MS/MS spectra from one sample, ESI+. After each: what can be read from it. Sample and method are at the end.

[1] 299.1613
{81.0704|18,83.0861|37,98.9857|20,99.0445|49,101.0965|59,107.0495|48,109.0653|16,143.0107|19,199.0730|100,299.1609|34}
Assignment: Tentatively Bis(2-butoxyethyl) hydrogen phosphate, CCCCOCCOP(=O)(O)OCCOCCCC (C12H27O6P, [M+H]+). RT 3.3 min.
Chance of each structure for C12H27O6P [M+H]+: Bis(2-butoxyethyl) hydrogen phosphate, CCCCOCCOP(=O)(O)OCCOCCCC: 0.59; none of these: 0.41

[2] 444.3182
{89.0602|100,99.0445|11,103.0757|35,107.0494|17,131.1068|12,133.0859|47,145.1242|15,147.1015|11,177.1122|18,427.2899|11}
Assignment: C20H46NO9+; most likely C20H42O9 as [M+NH4]+. No structure assigned. Class: Organooxygen compounds. A better scan would help confirm this. RT 3.3 min.
Chance of each structure for C20H42O9 [M+NH4]+: CCCOCCOCCOCCOCCOCCOCCOCCOCCOC: 0.28; COCCOCCOCCOCCOCCOCCOCCOCCOC(C)C: 0.06; none of these: 0.66

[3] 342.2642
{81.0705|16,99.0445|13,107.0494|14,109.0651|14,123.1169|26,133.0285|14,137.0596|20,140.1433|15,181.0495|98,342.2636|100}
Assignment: Ion formula probably C19H36NO4+. RT 3.3 min.

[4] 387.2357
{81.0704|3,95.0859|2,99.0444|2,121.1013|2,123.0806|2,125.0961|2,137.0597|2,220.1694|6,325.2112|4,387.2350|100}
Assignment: Ion formula probably C18H36NaO7+. This ion alone may not settle the call. RT 3.3 min.

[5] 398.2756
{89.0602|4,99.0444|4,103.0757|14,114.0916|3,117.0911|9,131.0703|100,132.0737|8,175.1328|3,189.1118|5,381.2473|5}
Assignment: Main product ions: 131.0703 C6H11O3+, 103.0757 C5H11O2+. Ion formula probably C18H40NO8+. RT 3.3 min.

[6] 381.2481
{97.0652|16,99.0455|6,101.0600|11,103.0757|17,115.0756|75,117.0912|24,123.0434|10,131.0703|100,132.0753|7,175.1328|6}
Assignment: Ion formula probably C18H37O8+. This ion alone may not settle the call. RT 3.3 min.

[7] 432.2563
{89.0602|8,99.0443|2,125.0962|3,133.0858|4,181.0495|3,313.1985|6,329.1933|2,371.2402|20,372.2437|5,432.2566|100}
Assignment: By mass alone: 99.0443 C5H7O2+, 89.0602 C4H9O2+. Commonly read as 89.0602 (polyethylene glycol unit), though other structures fit. Ranked ion formulas (unconfirmed): C19H39NNaO8+ (82% of fragment height). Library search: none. RT 3.3 min.

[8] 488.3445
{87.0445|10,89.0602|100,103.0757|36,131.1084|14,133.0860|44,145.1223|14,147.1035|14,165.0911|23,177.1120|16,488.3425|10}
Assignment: Fragment formulas: 177.1120 C8H17O4+, 165.0911 C10H13O2+, 103.0757 C5H11O2+, 89.0602 C4H9O2+. C22H50NO10+; most likely C22H46O10 as [M+NH4]+. No structure assigned. Class: Organooxygen compounds. RT 3.4 min.
Chance of each structure for C22H46O10 [M+NH4]+: CCCOCCOCCOCCOCCOCCOCCOCCOCCOCCOC: 0.31; COCCOCCOCCOCCOCCOCCOCCOCCOCCOC(C)C: 0.05; none of these: 0.64

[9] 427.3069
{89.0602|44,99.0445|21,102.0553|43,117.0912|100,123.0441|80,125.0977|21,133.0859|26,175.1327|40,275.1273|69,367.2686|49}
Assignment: By mass alone: 123.0441 C7H7O2+, 117.0912 C6H13O2+, 102.0553 C4H8NO2+, 99.0445 C5H7O2+, 89.0602 C4H9O2+. Commonly read as 89.0602 (polyethylene glycol unit), though other structures fit. No formula scored well. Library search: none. RT 3.4 min.

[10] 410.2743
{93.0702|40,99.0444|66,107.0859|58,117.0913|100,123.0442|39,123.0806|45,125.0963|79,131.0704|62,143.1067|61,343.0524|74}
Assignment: By mass alone: 143.1067 C8H15O2+, 131.0704 C6H11O3+, 123.0806 C8H11O+, 123.0442 C7H7O2+, 117.0913 C6H13O2+, 107.0859 C8H11+, 99.0444 C5H7O2+, 93.0702 C7H9+. No formula scored well. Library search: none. RT 3.4 min.

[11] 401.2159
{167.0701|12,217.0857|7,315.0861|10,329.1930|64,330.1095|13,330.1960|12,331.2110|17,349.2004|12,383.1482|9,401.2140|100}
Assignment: No formula scored well. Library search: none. RT 3.4 min.

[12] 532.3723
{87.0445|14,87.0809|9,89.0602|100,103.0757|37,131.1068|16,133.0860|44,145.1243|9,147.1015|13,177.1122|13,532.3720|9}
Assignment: By mass alone: 147.1015 C7H15O3+, 131.1068 C7H15O2+, 103.0757 C5H11O2+, 89.0602 C4H9O2+, 87.0809 C5H11O+, 87.0445 C4H7O2+. Commonly read as 89.0602 (polyethylene glycol unit), though other structures fit. Ranked ion formulas (unconfirmed): C26H56NNaO6P+ (82% of fragment height). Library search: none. RT 3.4 min.

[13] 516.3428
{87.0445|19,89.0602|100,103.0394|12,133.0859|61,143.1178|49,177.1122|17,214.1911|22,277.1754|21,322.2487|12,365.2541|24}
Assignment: By mass alone: 143.1178 C7H15N2O+, 103.0394 C4H7O3+, 89.0602 C4H9O2+, 87.0445 C4H7O2+. Commonly read as 89.0602 (polyethylene glycol unit), though other structures fit. No formula scored well. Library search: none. RT 3.4 min.

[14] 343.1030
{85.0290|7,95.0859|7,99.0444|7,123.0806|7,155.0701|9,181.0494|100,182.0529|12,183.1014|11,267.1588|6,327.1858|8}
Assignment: Precursor loses C6H10O5 to 181.0494. Ion formula probably C15H19O9+. A better scan would help confirm this. RT 3.4 min.

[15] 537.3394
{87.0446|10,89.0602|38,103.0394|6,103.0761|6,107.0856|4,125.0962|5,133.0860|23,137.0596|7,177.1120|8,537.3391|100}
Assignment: By mass alone: 107.0856 C8H11+, 103.0761 C5H11O2+, 103.0394 C4H7O3+, 89.0602 C4H9O2+, 87.0446 C4H7O2+. Commonly read as 89.0602 (polyethylene glycol unit), though other structures fit. No formula scored well. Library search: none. RT 3.4 min.

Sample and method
Species: Homo sapiens
Acquired on: Q Exactive
Preparation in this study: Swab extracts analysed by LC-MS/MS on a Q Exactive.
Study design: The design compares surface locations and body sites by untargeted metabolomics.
Area: left
Material: skin swab
Dataset: MS Human habitat Group 3
Accession: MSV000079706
